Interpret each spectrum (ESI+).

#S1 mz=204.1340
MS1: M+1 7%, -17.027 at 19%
tall (> 30 %): m/z 84.0806 [C5H10N+]
short (≤ 10 %): m/z 187.1075, 56.0496, 129.1020
What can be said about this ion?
Tentatively lysylglycine, NCCCCC(N)C(=O)NCC(=O)O or a related isomer (C8H17N3O3, [M+H]+). Class: Carboxylic acids and derivatives. Confidence 0.67. Elutes at 15.2 min. CE 50.
Chance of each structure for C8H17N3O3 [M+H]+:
  lysylglycine, NCCCCC(N)C(=O)NCC(=O)O: 67%
  something else: 33%

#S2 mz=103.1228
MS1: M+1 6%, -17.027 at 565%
tall (> 30 %): m/z 86.0963 [C5H12N+ loss of NH3]
short (≤ 10 %): m/z 69.0699, 77.0389
Best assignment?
Ion C5H15N2+, likely [M+H]+ of C5H14N2; structure open. Class: Organonitrogen compounds. Confidence 0.82. Elutes at 15.2 min. CE 50.
Chance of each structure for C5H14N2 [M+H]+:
  Cadaverine, NCCCCCN: 15%
  Dimethylaminopropylamine, CN(C)CCCN: 6%
  N-Isopropylethylenediamine, CC(C)NCCN: 4%
  N'-methyl-N'-propan-2-ylmethanediamine, CC(C)N(C)CN: 4%
  something else: 71%

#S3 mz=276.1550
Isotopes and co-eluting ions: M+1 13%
tall (> 30 %): m/z 84.0806 [C5H10N+]
short (≤ 10 %): m/z 129.1018 [C6H13N2O+], 56.0496, 67.0541
Identity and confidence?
Tentatively lysylglutamic acid, NCCCCC(N)C(=O)NC(CCC(=O)O)C(=O)O or a related isomer (C11H21N3O5, [M+H]+). Class: Carboxylic acids and derivatives. Confidence 0.53. Elutes at 15.2 min. CE 50.
Chance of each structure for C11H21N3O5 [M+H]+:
  lysylglutamic acid, NCCCCC(N)C(=O)NC(CCC(=O)O)C(=O)O: 53%
  gamma-Glutamyllysine, NCCCCC(NC(=O)CCC(N)C(=O)O)C(=O)O: 3%
  something else: 44%

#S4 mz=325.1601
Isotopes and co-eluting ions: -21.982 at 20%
tall (> 30 %): m/z 128.0703 [C6H10NO2+], 82.0649 [C5H8N+], 163.1082 [C6H15N2O3+], 84.0808 [C5H10N+], 137.0850, 135.9547
Best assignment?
Tentatively 5-(beta-galactosyloxy)-lysine, NCC(CCC(N)C(=O)O)OC1OC(CO)C(O)C(O)C1O or a related isomer (C12H24N2O8, [M+H]+). Confidence 0.51. Elutes at 15.2 min. CE 50.
Chance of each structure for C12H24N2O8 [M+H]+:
  5-(beta-galactosyloxy)-lysine, NCC(CCC(N)C(=O)O)OC1OC(CO)C(O)C(O)C1O: 45%
  something else: 55%

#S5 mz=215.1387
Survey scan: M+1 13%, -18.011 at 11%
tall (> 30 %): m/z 70.0650 [C4H8N+]
short (≤ 10 %): m/z 215.1388 [precursor], 72.0807, 116.0703
Best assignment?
[M+H]+ of C10H18N2O3; probably H-Pro-Val-OH, CC(C)C(NC(=O)C1CCCN1)C(=O)O or a near isomer. Class: Carboxylic acids and derivatives. Confidence 0.78. Elutes at 15.2 min. CE 50.
Chance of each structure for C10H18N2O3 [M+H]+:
  H-Pro-Val-OH, CC(C)C(NC(=O)C1CCCN1)C(=O)O: 78%
  something else: 22%

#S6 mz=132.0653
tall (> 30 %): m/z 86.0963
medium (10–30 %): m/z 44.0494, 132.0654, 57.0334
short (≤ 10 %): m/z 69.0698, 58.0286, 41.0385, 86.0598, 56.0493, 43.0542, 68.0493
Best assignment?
Composition C5H10NO3+; not identified further. Much of the strong signal is not assigned to this ion. The spectrum may be mixed. Elutes at 15.2 min. CE 50.

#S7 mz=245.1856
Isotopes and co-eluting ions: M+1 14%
tall (> 30 %): m/z 86.0963 [C5H12N+]
medium (10–30 %): m/z 70.0650 [C4H8N+]
short (≤ 10 %): m/z 84.0808 [C5H10N+], 69.0699 [C5H9+], 120.0809 [C8H10N+], 98.0597, 132.1022, 181.0980, 203.2435, 56.0491
Annotation?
Tentatively H-Leu-Ile-OH, CCC(C)C(NC(=O)C(N)CC(C)C)C(=O)O or a related isomer (C12H24N2O3, [M+H]+). Class: Carboxylic acids and derivatives. Confidence 0.57. Elutes at 15.2 min. CE 50.

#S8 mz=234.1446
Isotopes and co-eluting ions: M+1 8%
tall (> 30 %): m/z 84.0807 [C5H10N+]
medium (10–30 %): m/z 60.0445 [C2H6NO+], 130.0863 [C6H12NO2+]
short (≤ 10 %): m/z 129.1029 [C6H13N2O+], 147.1137, 113.8977, 67.8983
What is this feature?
[M+H]+ of C9H19N3O4; probably Seryl-lysine, NCCCCC(NC(=O)C(N)CO)C(=O)O or a near isomer. Class: Carboxylic acids and derivatives. Confidence 0.77. Elutes at 15.2 min. CE 50.
Chance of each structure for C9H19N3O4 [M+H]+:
  Seryl-lysine, NCCCCC(NC(=O)C(N)CO)C(=O)O: 77%
  something else: 23%

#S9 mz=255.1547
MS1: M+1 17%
tall (> 30 %): m/z 84.0807 [C5H10N+], 134.0814 [C5H12NO3+], 122.0812 [C4H12NO3+], 86.0966 [C5H12N+], 126.0550 [C6H8NO2+], 70.0652 [C4H8N+], 104.0706 [C4H10NO2+], 56.0494 [C3H6N+]
medium (10–30 %): m/z 110.0714, 81.0337 [C5H5O+]
Identity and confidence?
Ion C9H23N2O6+, likely [M+H]+ of C9H22N2O6; structure open. Confidence 0.87. Elutes at 15.2 min. CE 50.
Chance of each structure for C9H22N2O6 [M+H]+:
  OCC(CO)(CO)NCNC(CO)(CO)CO (in silico): 14%
  OCC(CO)N(CO)CN(CO)C(CO)CO (in silico): 4%
  something else: 82%

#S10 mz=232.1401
tall (> 30 %): m/z 70.0651 [C4H8N+], 72.0806 [C4H10N+], 86.0965 [C5H12N+], 87.0998
medium (10–30 %): m/z 73.0841, 60.0554, 55.0542 [C4H7+]
short (≤ 10 %): m/z 112.0881, 66.9473
Identity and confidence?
Tentatively Arginylglycine, N=C(N)NCCCC(N)C(=O)NCC(=O)O or a related isomer (C8H17N5O3, [M+H]+). Confidence 0.58. The spectrum may be mixed. Elutes at 15.2 min. CE 50.
Chance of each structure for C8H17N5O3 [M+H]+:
  Arginylglycine, N=C(N)NCCCC(N)C(=O)NCC(=O)O: 58%
  something else: 42%

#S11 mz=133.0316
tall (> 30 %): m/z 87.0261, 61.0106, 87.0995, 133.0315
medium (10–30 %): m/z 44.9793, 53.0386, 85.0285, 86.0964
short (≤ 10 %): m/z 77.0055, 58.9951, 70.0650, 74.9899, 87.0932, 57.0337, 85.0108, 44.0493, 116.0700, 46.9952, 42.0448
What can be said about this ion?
Neutral losses: CH2O2 to 87.0261. Low-mass fragments fit 85.0285 C4H5O2+, 57.0337 C3H5O+, 53.0386 C4H5+. No formula scored well. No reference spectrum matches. The spectrum may be mixed. Elutes at 15.3 min. CE 50.

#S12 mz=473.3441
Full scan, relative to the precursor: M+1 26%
tall (> 30 %): m/z 84.0807 [C5H10N+], 129.1025 [C6H13N2O+]
medium (10–30 %): m/z 85.0843, 72.0809 [C4H10N+], 130.0864 [C6H12NO2+], 130.1057, 70.0652 [C4H8N+]
short (≤ 10 %): m/z 321.2874, 217.8760, 118.0262
What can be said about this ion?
Ion C22H45N6O5+, likely [M+H]+ of C22H44N6O5; structure open. Confidence 0.77. Elutes at 15.3 min. CE 50.
Chance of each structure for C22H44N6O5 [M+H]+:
  CC(C)C(N)C(=O)NC(CCCCN)C(=O)NC(C(=O)NC(CCCCN)C(=O)O)C(C)C (in silico): 6%
  CC(C)C(NC(=O)C(N)CCCCN)C(=O)NC(C(=O)NC(CCCCN)C(=O)O)C(C)C (in silico): 5%
  CC(C)C(N)C(=O)NC(C(=O)NC(CCCCN)C(=O)NC(CCCCN)C(=O)O)C(C)C (in silico): 4%
  something else: 85%

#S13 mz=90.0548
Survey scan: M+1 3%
tall (> 30 %): m/z 44.0494 [C2H6N+ loss of CH2O2]
short (≤ 10 %): m/z 90.0550 [precursor], 72.0807
Best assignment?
[M+H]+ of C3H7NO2; best candidate, uncertain: Alanine, CC(N)C(=O)O. Class: Carboxylic acids and derivatives. Confidence 0.51. Elutes at 15.3 min. CE 50.
Chance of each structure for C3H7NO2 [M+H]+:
  Alanine, CC(N)C(=O)O: 51%
  Sarcosine, CNCC(=O)O: 13%
  something else: 36%

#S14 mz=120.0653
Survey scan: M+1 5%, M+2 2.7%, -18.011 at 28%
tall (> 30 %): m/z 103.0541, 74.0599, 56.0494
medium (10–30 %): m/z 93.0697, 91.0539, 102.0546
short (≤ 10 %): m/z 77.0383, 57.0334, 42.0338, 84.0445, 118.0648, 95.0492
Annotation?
Composition C4H10NO3+; not identified further. Elutes at 15.3 min. CE 50.

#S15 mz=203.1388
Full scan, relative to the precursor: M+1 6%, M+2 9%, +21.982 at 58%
tall (> 30 %): m/z 86.0962 [C5H12N+], 84.0806 [C5H10N+]
medium (10–30 %): m/z 132.1022 [C6H14NO2+ loss of C3H5NO], 180.8722
What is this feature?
Ion C9H19N2O3+, likely [M+H]+ of C9H18N2O3; structure open. Class: Carboxylic acids and derivatives. Confidence 0.78. Elutes at 15.3 min. CE 50.
Chance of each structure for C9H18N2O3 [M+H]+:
  Ala-Ile, CCC(C)C(NC(=O)C(C)N)C(=O)O: 42%
  H-Beta-Ala-Leu-OH, CC(C)CC(NC(=O)CCN)C(=O)O: 5%
  something else: 53%

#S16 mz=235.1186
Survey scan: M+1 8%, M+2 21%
tall (> 30 %): m/z 110.0711 [C5H8N3+ histidine immonium], 235.1189 [precursor], 70.0651 [C4H8N+ pyrrolinium (proline/pyrrolidine immonium)]
medium (10–30 %): m/z 82.0527, 84.0811 [C5H10N+]
short (≤ 10 %): m/z 162.1029 [C9H12N3+ loss of C2H3NO2]
What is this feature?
[M+H]+ of C11H14N4O2, probably Cyclo(his-pro), O=C1C(Cc2cnc[nH]2)N=C(O)C2CCCN12. Confidence 0.85. Elutes at 15.3 min. CE 50.
Chance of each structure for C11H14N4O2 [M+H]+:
  Cyclo(his-pro), O=C1C(Cc2cnc[nH]2)N=C(O)C2CCCN12: 85%
  something else: 15%

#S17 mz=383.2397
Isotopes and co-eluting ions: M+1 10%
tall (> 30 %): m/z 110.0711 [C5H8N3+], 84.0807 [C5H10N+], 156.0763 [C6H10N3O2+]
medium (10–30 %): m/z 166.0607 [C7H8N3O2+]
short (≤ 10 %): m/z 129.1019 [C6H13N2O+], 255.1451 [C11H19N4O3+], 80.9871, 313.8228, 171.9131
What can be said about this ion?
Tentatively CC(C)C(NC(=O)C(N)CCCCN)C(=O)NC(Cc1cnc[nH]1)C(=O)O or a related isomer (C17H30N6O4, [M+H]+). Class: Polypeptides. Confidence 0.60. Elutes at 15.3 min. CE 50.
Chance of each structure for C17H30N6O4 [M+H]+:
  CC(C)C(NC(=O)C(N)CCCCN)C(=O)NC(Cc1cnc[nH]1)C(=O)O: 60%
  something else: 40%

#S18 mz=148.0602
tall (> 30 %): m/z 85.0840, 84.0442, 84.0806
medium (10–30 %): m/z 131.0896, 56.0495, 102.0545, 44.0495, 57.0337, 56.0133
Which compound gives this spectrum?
Composition C5H10NO4+; not identified further. Possibly formed in the source. The spectrum may be mixed. Elutes at 15.3 min. CE 50.

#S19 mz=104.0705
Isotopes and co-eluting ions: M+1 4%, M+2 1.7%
tall (> 30 %): m/z 56.0494 [C3H6N+ loss of CH4O2], 61.0105
medium (10–30 %): m/z 58.0651 [C3H8N+ loss of CH2O2]
short (≤ 10 %): m/z 104.0703 [precursor], 57.0336 [C3H5O+ loss of CH5NO], 74.0601 [C3H8NO+ loss of CH2O], 87.0997, 87.0441 [C4H7O2+ loss of NH3], 45.0336, 45.0502
What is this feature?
Ion C4H10NO2+, likely [M+H]+ of C4H9NO2; structure open. Confidence 0.86. Elutes at 15.3 min. CE 50.
Chance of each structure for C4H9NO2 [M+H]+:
  (3-aminooxetan-3-yl)methanol, NC1(CO)COC1: 11%
  something else: 89%

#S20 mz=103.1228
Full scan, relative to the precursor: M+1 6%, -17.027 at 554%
tall (> 30 %): m/z 86.0963 [C5H12N+ loss of NH3]
short (≤ 10 %): m/z 69.0698, 41.0386, 77.0387, 57.0528, 56.0497
Which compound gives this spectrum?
[M+H]+ of C5H14N2, probably Cadaverine, NCCCCCN. Confidence 0.86. Elutes at 15.3 min. CE 50.
Chance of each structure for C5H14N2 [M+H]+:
  Cadaverine, NCCCCCN: 86%
  something else: 14%

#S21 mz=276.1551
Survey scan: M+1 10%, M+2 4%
tall (> 30 %): m/z 84.0806 [C5H10N+]
short (≤ 10 %): m/z 129.1022 [C6H13N2O+], 56.0493, 91.0541, 259.1319
Best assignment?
Tentatively lysylglutamic acid, NCCCCC(N)C(=O)NC(CCC(=O)O)C(=O)O or a related isomer (C11H21N3O5, [M+H]+). Class: Carboxylic acids and derivatives. Confidence 0.53. Elutes at 15.3 min. CE 50.
Chance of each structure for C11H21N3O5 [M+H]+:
  lysylglutamic acid, NCCCCC(N)C(=O)NC(CCC(=O)O)C(=O)O: 53%
  gamma-Glutamyllysine, NCCCCC(NC(=O)CCC(N)C(=O)O)C(=O)O: 3%
  something else: 44%

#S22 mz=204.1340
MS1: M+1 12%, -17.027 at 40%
tall (> 30 %): m/z 84.0807 [C5H10N+]
short (≤ 10 %): m/z 129.1026 [C6H13N2O+ loss of C2H5NO2], 56.0493 [C3H6N+], 134.8658, 173.1624
What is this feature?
Tentatively lysylglycine, NCCCCC(N)C(=O)NCC(=O)O or a related isomer (C8H17N3O3, [M+H]+). Class: Carboxylic acids and derivatives. Confidence 0.67. Elutes at 15.3 min. CE 50.
Chance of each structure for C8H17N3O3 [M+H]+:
  lysylglycine, NCCCCC(N)C(=O)NCC(=O)O: 67%
  something else: 33%

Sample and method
Organism or sample type: Escherichia coli
Acquired on: Thermo Orbitrap Exploris 240
Strain: clinical isolate
Time: 2 h
Material: culture supernatant
Treatment: untreated growth control
This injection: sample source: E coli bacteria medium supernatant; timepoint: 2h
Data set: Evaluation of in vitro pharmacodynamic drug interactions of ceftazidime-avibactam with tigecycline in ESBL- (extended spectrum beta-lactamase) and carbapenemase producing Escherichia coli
